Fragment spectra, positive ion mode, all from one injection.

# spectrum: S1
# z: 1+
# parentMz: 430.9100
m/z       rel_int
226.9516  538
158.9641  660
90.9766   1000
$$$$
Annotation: Likely inorganic or metal-containing ion. Retention 8.2 min.

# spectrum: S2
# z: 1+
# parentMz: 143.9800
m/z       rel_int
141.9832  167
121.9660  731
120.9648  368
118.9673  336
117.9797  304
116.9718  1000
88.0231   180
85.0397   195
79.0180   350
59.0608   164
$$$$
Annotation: Likely inorganic or metal-containing ion. Retention 8.2 min.

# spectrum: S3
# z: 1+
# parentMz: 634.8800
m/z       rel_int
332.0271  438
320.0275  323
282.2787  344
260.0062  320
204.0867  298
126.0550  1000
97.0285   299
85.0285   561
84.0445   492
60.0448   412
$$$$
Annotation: By mass alone: 126.0550 C6H8NO2+, 97.0285 C5H5O2+, 85.0285 C4H5O2+, 84.0445 C4H6NO+, 60.0448 C2H6NO+. Retention 8.2 min.

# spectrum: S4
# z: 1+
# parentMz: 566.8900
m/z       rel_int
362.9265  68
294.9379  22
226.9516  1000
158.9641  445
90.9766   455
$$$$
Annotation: Likely inorganic or metal-containing ion. Retention 8.2 min.

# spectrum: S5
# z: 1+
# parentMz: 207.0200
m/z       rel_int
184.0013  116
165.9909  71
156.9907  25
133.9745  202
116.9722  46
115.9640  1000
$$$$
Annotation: Likely inorganic or metal-containing ion. This scan alone may not settle the call. Retention 8.2 min.

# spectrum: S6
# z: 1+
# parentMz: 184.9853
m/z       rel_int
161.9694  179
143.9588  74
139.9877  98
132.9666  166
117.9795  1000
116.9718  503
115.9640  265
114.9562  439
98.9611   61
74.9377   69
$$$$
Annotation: Likely inorganic or metal-containing ion. Retention 8.2 min.

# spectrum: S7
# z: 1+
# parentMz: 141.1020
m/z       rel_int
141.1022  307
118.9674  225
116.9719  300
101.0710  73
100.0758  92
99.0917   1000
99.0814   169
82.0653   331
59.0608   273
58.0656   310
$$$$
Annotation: Ion formula probably C7H13N2O+. Retention 8.2 min.
Fragment ions: 141.1022 precursor; 101.0710 C4H9N2O+ (C3H4 lost); 100.0758 C5H10NO+ (C2H3N lost); 99.0917 C5H11N2+ (C2H2O lost); 82.0653 C5H8N+ (C2H5NO lost); 59.0608 C2H7N2+ (C5H6O lost); 58.0656 C3H8N+ (C4H5NO lost)

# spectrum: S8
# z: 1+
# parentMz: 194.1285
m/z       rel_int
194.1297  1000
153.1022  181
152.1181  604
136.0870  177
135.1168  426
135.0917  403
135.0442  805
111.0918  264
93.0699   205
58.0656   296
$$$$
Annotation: Likely formula C10H15N3O ([M+H]+, ion C10H16N3O+). Retention 8.2 min.
Fragment ions: 194.1297 precursor; 153.1022 C8H13N2O+ (C2H3N lost); 152.1181 C8H14N3+ (C2H2O lost); 136.0870 C7H10N3+ (C3H6O lost); 135.0917 C8H11N2+ (C2H5NO lost); 111.0918 C6H11N2+ (C4H5NO lost); 93.0699 C7H9+; 58.0656 C3H8N+

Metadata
Source given for the study: environmental samples
Acquired on: Q Exactive
Preparation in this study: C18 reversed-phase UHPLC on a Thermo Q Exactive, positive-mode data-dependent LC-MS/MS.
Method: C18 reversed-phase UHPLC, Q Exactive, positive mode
Study: EMP 500 Metabolomics
